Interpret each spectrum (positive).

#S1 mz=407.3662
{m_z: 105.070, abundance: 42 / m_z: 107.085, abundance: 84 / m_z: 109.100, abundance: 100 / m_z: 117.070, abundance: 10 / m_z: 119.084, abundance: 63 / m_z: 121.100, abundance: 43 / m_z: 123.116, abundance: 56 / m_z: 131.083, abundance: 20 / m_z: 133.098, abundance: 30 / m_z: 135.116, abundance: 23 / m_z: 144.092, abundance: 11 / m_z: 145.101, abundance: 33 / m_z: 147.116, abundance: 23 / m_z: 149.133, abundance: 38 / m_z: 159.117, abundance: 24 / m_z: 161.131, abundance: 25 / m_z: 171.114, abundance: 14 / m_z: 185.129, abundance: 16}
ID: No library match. Candidate ion formulas, none certain: C30H47+ 0.41. By mass alone: 149.133 C11H17+, 147.116 C11H15+, 145.101 C11H13+, 135.116 C10H15+, 123.116 C9H15+, 119.084 C9H11+, 117.070 C9H9+, 109.100 C8H13+, 107.085 C8H11+, 105.070 C8H9+. RT 944 s.

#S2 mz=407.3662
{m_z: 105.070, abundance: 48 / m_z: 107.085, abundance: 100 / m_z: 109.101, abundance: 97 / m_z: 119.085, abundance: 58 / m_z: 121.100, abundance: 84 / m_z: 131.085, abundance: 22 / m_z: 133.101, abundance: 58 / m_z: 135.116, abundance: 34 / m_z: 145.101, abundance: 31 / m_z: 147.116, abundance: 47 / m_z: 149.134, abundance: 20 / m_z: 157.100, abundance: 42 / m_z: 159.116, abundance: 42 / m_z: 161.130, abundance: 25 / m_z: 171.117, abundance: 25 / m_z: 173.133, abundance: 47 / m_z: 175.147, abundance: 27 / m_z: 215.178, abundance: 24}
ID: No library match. Candidate ion formulas, none certain: C30H47+ 0.44. By mass alone: 173.133 C13H17+, 171.117 C13H15+, 159.116 C12H15+, 157.100 C12H13+, 147.116 C11H15+, 145.101 C11H13+, 135.116 C10H15+, 131.085 C10H11+, 119.085 C9H11+, 109.101 C8H13+, 107.085 C8H11+, 105.070 C8H9+. RT 942 s.

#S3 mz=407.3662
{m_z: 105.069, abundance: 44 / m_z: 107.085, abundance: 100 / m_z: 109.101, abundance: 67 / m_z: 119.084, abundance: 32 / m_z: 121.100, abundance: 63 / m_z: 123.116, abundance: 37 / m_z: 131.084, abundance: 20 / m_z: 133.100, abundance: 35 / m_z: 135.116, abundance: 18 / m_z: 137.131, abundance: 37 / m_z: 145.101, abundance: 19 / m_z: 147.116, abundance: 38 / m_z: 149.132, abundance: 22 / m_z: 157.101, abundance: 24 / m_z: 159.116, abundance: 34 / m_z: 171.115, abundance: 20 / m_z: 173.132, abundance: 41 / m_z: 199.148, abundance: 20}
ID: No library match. Candidate ion formulas, none certain: C30H47+ 0.43. By mass alone: 173.132 C13H17+, 159.116 C12H15+, 157.101 C12H13+, 149.132 C11H17+, 147.116 C11H15+, 145.101 C11H13+, 137.131 C10H17+, 135.116 C10H15+, 123.116 C9H15+, 119.084 C9H11+, 109.101 C8H13+, 107.085 C8H11+, 105.069 C8H9+. RT 947 s.

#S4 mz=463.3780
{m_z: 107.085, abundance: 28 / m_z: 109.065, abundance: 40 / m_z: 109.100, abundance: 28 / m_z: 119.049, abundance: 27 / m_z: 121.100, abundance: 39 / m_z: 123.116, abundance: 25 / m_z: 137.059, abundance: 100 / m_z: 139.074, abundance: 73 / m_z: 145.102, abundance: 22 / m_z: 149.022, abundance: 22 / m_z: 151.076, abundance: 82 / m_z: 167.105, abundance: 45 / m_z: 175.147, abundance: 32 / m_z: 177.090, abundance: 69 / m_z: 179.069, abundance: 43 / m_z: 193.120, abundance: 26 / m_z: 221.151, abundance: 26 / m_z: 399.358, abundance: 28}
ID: Best ion formula, uncertain: C29H51O4+. RT 939 s.
Candidates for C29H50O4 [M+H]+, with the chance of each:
14% Alpha-Tocospiro A, CC(=O)C1(O)C(C)=C(C)C(=O)C12CCC(C)(CCCC(C)CCCC(C)CCCC(C)C)O2
86% other
Peaks:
107.085 C8H11+
109.065 C7H9O+
119.049 C8H7O+
123.116 C9H15+
137.059 C8H9O2+
149.022 C8H5O3+
167.105 C10H15O2+
175.147 C13H19+
177.090 C11H13O2+
179.069 C10H11O3+

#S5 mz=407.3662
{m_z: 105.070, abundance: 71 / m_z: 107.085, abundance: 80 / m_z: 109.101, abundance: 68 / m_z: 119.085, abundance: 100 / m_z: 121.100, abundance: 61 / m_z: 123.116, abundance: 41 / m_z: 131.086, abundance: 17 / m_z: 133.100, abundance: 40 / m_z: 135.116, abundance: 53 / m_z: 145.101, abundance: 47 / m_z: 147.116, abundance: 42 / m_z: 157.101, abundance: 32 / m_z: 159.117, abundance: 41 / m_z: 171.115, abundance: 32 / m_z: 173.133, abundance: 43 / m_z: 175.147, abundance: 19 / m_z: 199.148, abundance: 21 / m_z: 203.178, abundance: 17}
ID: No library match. Candidate ion formulas, none certain: C30H47+ 0.68. Assuming C30H47+: peaks explained: 203.178 C15H23+, 199.148 C15H19+, 175.147 C13H19+, 173.133 C13H17+, 159.117 C12H15+, 157.101 C12H13+, 147.116 C11H15+, 145.101 C11H13+, 135.116 C10H15+, 131.086 C10H11+, 123.116 C9H15+, 119.085 C9H11+, 109.101 C8H13+, 107.085 C8H11+, 105.070 C8H9+. RT 939 s.

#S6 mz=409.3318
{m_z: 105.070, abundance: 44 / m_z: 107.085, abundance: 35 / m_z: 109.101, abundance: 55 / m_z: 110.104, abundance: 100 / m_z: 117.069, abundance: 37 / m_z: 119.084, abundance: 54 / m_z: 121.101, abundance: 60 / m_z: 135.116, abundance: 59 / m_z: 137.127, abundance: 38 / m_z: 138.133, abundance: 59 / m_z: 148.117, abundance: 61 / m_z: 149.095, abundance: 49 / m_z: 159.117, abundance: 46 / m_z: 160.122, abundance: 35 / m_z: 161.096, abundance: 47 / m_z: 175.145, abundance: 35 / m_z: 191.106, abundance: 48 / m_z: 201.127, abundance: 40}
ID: The ion is C25H45O4+. RT 946 s.

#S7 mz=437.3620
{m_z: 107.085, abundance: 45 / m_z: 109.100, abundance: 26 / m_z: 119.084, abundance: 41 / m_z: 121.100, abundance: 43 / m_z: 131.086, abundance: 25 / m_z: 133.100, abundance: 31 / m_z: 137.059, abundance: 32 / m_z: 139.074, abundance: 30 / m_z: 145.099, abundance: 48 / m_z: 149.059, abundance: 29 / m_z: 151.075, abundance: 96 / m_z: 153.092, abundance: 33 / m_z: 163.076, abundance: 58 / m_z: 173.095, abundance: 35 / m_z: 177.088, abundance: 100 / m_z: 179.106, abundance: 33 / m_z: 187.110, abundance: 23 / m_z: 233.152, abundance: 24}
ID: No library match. No confident formula. By mass alone: 119.084 C9H11+, 107.085 C8H11+. RT 942 s.

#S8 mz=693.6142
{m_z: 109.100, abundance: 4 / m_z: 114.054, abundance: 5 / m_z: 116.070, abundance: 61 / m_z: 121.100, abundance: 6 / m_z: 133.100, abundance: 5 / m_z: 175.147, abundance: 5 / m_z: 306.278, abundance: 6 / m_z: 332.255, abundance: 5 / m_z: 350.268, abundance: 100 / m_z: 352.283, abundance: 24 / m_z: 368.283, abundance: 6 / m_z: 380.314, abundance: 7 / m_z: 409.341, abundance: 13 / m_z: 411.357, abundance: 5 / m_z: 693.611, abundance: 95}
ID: Best ion formula, uncertain: C42H81N2O5+. RT 941 s.
Peaks:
114.054 C5H8NO2+
116.070 C5H10NO2+
175.147 C13H19+
306.278 C20H36NO+
332.255 C21H34NO2+
350.268 C21H36NO3+
352.283 C21H38NO3+
380.314 C23H42NO3+
409.341 C24H45N2O3+
411.357 C24H47N2O3+
693.611 C42H81N2O5+ precursor

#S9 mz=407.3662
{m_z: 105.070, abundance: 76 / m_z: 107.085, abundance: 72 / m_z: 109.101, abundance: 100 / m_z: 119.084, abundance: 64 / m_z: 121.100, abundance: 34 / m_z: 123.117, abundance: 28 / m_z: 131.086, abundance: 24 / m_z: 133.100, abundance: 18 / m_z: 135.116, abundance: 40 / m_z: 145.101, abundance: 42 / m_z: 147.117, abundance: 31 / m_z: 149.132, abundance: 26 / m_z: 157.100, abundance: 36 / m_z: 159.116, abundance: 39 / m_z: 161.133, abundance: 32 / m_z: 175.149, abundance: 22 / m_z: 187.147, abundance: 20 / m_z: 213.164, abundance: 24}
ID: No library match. Candidate ion formulas, none certain: C30H47+ 0.44. By mass alone: 159.116 C12H15+, 157.100 C12H13+, 149.132 C11H17+, 147.117 C11H15+, 145.101 C11H13+, 135.116 C10H15+, 131.086 C10H11+, 123.117 C9H15+, 119.084 C9H11+, 109.101 C8H13+, 107.085 C8H11+, 105.070 C8H9+. RT 940 s.

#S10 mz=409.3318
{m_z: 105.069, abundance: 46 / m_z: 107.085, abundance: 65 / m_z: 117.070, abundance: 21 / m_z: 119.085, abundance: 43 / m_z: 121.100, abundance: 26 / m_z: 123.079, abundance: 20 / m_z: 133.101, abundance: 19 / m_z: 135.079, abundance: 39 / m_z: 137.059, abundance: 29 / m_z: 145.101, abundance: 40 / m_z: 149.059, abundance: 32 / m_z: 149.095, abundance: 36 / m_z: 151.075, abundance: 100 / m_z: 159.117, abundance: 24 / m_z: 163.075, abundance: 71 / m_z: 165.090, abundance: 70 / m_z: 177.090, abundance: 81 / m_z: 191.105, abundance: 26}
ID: Best ion formula, uncertain: C25H45O4+. This scan alone may not settle the call. RT 941 s.
Peaks:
105.069 C8H9+
107.085 C8H11+
117.070 C9H9+
119.085 C9H11+
123.079 C8H11O+
135.079 C9H11O+
137.059 C8H9O2+
145.101 C11H13+
149.059 C9H9O2+
149.095 C10H13O+
151.075 C9H11O2+
159.117 C12H15+
163.075 C10H11O2+
165.090 C10H13O2+
177.090 C11H13O2+
191.105 C12H15O2+

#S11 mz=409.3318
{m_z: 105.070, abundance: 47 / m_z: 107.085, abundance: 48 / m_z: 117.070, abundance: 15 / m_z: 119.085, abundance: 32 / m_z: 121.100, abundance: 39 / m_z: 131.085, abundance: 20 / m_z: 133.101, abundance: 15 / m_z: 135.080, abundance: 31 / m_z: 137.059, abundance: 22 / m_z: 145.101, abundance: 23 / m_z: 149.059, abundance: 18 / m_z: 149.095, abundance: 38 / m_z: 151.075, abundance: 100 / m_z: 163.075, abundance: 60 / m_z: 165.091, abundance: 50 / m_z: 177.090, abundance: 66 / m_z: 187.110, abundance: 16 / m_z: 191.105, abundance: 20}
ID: Best ion formula, uncertain: C25H45O4+. This scan alone may not settle the call. RT 940 s.
Peaks:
105.070 C8H9+
107.085 C8H11+
117.070 C9H9+
119.085 C9H11+
131.085 C10H11+
135.080 C9H11O+
137.059 C8H9O2+
145.101 C11H13+
149.059 C9H9O2+
149.095 C10H13O+
151.075 C9H11O2+
163.075 C10H11O2+
165.091 C10H13O2+
177.090 C11H13O2+
191.105 C12H15O2+

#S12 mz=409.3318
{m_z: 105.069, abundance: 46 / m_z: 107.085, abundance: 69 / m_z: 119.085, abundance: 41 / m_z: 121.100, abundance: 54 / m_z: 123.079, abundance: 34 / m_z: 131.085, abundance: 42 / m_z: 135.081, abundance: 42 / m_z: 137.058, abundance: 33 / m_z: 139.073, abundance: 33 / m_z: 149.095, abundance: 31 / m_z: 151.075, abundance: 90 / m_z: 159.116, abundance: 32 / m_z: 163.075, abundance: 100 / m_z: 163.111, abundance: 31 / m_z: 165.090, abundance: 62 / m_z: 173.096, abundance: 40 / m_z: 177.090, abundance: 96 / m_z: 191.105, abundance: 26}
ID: The ion is C25H45O4+. This scan alone may not settle the call. RT 944 s.
Peaks:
105.069 C8H9+
107.085 C8H11+
119.085 C9H11+
131.085 C10H11+
135.081 C9H11O+
151.075 C9H11O2+
159.116 C12H15+
163.075 C10H11O2+
163.111 C11H15O+
165.090 C10H13O2+
173.096 C12H13O+
177.090 C11H13O2+
191.105 C12H15O2+

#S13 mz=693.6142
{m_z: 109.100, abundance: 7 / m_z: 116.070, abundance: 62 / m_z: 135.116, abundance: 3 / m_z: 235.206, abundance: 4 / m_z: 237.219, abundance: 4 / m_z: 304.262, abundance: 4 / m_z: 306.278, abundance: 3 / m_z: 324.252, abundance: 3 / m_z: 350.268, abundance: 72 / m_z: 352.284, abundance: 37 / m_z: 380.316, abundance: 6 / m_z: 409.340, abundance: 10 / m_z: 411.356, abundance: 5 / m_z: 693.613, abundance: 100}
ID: Best ion formula, uncertain: C42H81N2O5+. RT 940 s.
Peaks:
109.100 C8H13+
116.070 C5H10NO2+
135.116 C10H15+
304.262 C20H34NO+
306.278 C20H36NO+
324.252 C19H34NO3+
350.268 C21H36NO3+
352.284 C21H38NO3+
380.316 C23H42NO3+
409.340 C24H45N2O3+
411.356 C24H47N2O3+
693.613 C42H81N2O5+ precursor

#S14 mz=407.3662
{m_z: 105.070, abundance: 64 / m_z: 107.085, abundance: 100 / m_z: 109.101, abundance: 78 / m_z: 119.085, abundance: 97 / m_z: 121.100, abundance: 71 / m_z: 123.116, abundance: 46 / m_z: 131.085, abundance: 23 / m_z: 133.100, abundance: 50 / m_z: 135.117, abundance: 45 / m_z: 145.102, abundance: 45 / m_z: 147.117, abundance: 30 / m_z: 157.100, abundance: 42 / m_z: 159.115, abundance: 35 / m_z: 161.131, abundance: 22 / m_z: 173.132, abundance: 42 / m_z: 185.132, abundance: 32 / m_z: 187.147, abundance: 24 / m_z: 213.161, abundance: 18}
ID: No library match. Candidate ion formulas, none certain: C30H47+ 0.46. By mass alone: 173.132 C13H17+, 161.131 C12H17+, 159.115 C12H15+, 157.100 C12H13+, 147.117 C11H15+, 145.102 C11H13+, 135.117 C10H15+, 131.085 C10H11+, 123.116 C9H15+, 119.085 C9H11+, 109.101 C8H13+, 107.085 C8H11+, 105.070 C8H9+. RT 938 s.

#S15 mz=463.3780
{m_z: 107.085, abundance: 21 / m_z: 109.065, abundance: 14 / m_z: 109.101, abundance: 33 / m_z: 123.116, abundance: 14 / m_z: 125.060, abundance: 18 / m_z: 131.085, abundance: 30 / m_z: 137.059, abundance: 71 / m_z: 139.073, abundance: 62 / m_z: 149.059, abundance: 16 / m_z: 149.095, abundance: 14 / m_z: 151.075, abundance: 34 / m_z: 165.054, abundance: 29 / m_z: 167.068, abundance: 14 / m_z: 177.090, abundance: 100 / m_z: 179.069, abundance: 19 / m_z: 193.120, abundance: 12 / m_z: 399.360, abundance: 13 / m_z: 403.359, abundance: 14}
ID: Best ion formula, uncertain: C29H51O4+. RT 943 s.
Candidates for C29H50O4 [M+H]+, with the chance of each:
20% Alpha-Tocospiro A, CC(=O)C1(O)C(C)=C(C)C(=O)C12CCC(C)(CCCC(C)CCCC(C)CCCC(C)C)O2
13% CC(=O)C12OC(C)(CCCC(C)CCCC(C)CCCC(C)C)CCC1(O)C(=O)C(C)=C2C
67% other
Peaks:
107.085 C8H11+
109.065 C7H9O+
109.101 C8H13+
123.116 C9H15+
125.060 C7H9O2+
131.085 C10H11+
137.059 C8H9O2+
149.059 C9H9O2+
151.075 C9H11O2+
165.054 C9H9O3+
177.090 C11H13O2+
179.069 C10H11O3+
399.360 C28H47O+ (loss of CH2O2 + H2O)

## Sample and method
Sample origin: Oldenlandia diffusa
Mass spectrometer: 6545 Q-TOF LC/MS
Preparation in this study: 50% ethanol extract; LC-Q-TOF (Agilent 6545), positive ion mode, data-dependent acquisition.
Extract: 50% ethanol
Material: herbal medicine (traditional Chinese medicine) extract
Project: TCM BHSSC 50% EtOH extract Positive ion data
Repository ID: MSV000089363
